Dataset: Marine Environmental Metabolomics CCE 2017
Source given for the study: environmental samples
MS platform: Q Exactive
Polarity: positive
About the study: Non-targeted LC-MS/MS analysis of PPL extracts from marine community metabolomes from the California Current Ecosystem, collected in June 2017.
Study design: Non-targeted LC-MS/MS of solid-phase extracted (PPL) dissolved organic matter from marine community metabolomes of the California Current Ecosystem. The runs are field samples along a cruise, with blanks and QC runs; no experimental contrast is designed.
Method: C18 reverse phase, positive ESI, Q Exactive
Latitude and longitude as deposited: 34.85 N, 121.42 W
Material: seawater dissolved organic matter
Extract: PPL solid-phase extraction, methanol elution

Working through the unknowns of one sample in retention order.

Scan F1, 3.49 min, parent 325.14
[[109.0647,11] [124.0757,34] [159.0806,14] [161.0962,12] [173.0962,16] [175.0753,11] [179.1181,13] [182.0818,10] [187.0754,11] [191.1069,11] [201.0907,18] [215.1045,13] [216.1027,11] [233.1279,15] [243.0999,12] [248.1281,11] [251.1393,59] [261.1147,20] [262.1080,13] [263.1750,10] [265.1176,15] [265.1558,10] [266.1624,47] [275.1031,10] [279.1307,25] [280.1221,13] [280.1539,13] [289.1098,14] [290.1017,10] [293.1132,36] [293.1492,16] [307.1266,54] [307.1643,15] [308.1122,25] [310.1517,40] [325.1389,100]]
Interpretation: Small ions: 124.0757 C7H10NO+, 109.0647 C7H9O+.

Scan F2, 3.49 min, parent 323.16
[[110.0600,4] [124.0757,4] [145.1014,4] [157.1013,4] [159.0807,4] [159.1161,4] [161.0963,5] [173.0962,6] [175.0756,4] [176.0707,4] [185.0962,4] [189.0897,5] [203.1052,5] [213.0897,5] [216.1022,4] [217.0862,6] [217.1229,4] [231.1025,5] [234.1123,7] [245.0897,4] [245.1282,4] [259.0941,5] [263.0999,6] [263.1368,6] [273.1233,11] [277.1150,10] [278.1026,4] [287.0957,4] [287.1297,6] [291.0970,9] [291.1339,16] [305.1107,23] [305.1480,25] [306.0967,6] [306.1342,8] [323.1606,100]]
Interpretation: Small ions: 145.1014 C11H13+, 124.0757 C7H10NO+, 110.0600 C6H8NO+.

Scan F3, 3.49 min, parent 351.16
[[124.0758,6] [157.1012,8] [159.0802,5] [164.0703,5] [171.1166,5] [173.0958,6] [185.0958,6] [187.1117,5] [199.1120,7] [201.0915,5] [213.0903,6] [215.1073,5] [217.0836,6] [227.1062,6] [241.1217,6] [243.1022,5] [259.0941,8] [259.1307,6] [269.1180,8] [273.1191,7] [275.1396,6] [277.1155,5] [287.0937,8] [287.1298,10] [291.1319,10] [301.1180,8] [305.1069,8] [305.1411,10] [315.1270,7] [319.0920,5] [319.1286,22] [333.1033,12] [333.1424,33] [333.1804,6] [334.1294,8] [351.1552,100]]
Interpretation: Reads as calcium adduct ion (CaC16H27N2O4+). Estimated probability 0.59.

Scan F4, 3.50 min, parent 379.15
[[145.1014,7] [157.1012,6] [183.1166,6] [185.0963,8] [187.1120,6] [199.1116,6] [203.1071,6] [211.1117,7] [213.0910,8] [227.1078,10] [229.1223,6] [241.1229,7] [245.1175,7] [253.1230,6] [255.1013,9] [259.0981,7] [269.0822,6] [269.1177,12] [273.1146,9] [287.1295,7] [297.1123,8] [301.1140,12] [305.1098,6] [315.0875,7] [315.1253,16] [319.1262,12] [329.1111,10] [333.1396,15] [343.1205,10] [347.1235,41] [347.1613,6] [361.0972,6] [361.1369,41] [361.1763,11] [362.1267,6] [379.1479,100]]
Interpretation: Small ions: 145.1014 C11H13+.

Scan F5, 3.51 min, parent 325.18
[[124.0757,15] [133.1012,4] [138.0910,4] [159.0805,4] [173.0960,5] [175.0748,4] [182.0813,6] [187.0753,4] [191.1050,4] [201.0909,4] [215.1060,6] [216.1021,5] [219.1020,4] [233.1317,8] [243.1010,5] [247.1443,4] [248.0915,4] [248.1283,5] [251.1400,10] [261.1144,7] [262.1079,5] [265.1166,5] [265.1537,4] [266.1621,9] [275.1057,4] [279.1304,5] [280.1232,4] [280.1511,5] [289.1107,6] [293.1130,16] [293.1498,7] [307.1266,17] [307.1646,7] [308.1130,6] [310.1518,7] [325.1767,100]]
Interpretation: Small ions: 138.0910 C8H12NO+, 133.1012 C10H13+, 124.0757 C7H10NO+.

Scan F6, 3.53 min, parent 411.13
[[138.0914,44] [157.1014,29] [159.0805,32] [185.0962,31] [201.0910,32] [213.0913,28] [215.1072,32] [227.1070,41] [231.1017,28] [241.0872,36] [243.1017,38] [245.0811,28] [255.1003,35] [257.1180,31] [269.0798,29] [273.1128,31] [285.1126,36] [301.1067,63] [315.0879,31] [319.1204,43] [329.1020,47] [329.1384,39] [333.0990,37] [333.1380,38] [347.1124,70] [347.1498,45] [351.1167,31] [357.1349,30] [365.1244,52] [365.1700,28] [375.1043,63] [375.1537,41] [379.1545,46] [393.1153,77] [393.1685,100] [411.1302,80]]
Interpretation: Small ions: 138.0914 C8H12NO+.

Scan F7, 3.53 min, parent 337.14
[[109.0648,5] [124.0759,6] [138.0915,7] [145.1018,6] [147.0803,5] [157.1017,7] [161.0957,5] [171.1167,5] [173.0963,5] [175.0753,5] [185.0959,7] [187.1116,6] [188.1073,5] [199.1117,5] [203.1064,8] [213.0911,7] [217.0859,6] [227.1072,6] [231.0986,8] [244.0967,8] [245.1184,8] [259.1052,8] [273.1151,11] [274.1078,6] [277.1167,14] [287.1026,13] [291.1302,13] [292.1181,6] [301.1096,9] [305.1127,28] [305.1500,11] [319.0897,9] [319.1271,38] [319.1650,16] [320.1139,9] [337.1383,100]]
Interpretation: Small ions: 171.1167 C13H15+, 145.1018 C11H13+, 138.0915 C8H12NO+, 124.0759 C7H10NO+, 109.0648 C7H9O+.

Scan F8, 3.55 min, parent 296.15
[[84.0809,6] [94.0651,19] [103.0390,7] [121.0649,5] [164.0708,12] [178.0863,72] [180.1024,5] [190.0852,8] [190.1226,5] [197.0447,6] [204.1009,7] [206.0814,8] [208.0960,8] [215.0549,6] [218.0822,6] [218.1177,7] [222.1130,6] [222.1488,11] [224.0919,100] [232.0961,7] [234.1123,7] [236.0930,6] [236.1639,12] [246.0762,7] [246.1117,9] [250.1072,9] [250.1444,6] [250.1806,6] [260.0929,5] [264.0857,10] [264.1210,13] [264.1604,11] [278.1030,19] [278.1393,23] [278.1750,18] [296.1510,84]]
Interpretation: Small ions: 121.0649 C8H9O+, 103.0390 C4H7O3+, 94.0651 C6H8N+, 84.0809 C5H10N+.

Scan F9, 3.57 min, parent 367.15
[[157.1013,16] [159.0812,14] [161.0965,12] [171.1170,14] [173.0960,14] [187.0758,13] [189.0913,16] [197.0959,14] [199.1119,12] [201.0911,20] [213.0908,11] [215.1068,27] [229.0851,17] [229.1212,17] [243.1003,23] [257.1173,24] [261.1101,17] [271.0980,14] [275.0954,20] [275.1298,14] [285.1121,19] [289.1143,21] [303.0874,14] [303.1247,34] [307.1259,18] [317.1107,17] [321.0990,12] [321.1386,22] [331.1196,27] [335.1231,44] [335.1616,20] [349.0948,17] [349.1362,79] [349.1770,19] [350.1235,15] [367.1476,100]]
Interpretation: Small ions: 171.1170 C13H15+.

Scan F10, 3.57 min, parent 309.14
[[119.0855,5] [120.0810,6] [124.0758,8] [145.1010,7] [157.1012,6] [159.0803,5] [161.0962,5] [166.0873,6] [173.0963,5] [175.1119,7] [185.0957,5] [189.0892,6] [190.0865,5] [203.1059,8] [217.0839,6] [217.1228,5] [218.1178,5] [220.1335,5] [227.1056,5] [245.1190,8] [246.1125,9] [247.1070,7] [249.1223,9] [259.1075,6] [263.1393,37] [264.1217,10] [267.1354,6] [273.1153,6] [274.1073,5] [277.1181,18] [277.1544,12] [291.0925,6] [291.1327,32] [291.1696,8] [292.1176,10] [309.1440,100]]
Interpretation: Small ions: 145.1010 C11H13+, 124.0758 C7H10NO+, 120.0810 C8H10N+, 119.0855 C9H11+. Possible markers: 120.0810 (phenylalanine immonium).

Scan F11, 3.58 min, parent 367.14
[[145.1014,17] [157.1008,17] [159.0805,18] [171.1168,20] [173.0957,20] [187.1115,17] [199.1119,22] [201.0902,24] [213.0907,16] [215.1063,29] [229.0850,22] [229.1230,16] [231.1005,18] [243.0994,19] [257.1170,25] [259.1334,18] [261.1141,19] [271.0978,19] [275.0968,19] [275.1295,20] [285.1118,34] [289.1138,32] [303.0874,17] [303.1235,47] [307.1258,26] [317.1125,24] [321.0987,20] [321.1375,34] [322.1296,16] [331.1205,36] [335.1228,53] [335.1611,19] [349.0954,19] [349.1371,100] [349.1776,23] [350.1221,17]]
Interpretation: Small ions: 171.1168 C13H15+, 145.1014 C11H13+.

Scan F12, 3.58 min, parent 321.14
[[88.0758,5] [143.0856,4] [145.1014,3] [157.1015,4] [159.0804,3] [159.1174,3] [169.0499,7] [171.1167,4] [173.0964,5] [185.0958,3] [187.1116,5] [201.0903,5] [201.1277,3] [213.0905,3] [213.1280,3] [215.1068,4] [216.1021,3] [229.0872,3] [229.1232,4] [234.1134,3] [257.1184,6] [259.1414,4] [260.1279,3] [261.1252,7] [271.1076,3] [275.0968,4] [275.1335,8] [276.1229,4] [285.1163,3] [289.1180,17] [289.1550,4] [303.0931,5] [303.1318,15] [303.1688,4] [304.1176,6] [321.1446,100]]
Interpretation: Small ions: 143.0856 C11H11+, 88.0758 C4H10NO+.

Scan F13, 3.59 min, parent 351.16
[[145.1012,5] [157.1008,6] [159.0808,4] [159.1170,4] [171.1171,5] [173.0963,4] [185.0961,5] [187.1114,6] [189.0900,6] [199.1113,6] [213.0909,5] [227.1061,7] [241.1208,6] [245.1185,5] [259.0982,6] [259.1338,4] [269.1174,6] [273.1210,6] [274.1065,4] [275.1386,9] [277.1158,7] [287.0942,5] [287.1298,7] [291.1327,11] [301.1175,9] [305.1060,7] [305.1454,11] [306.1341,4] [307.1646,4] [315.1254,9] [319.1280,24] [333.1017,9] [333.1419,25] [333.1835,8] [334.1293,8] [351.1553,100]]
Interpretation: Reads as calcium adduct ion (CaC16H27N2O4+). Estimated probability 0.59.

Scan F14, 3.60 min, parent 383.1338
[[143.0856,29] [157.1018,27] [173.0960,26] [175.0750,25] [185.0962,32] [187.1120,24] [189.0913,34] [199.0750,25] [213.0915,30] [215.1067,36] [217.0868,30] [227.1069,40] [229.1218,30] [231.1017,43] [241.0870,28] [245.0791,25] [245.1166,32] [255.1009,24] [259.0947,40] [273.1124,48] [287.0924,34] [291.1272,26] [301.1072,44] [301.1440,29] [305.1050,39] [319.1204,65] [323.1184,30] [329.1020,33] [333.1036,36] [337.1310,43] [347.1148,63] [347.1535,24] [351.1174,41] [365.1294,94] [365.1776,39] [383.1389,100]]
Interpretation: Small ions: 143.0856 C11H11+.

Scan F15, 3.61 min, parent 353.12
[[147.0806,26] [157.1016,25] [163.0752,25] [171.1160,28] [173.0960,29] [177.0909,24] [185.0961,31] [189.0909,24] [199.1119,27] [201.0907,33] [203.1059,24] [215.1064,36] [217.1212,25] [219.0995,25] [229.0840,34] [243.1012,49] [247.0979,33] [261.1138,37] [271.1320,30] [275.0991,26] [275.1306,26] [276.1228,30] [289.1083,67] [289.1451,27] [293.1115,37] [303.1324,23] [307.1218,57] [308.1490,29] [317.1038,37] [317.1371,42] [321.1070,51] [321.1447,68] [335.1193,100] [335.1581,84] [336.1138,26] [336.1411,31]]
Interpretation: No annotation.

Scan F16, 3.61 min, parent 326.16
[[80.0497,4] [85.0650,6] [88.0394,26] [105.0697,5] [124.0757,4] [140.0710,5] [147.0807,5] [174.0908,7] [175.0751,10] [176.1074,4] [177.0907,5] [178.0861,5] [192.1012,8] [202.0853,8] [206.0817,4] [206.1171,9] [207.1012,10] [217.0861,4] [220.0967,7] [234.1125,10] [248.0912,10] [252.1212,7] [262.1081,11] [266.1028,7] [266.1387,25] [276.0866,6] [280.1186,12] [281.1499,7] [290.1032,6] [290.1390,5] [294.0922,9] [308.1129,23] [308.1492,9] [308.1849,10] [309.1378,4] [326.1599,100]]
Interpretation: Small ions: 140.0710 C7H10NO2+, 124.0757 C7H10NO+, 105.0697 C8H9+, 88.0394 C3H6NO2+, 85.0650 C5H9O+, 80.0497 C5H6N+.
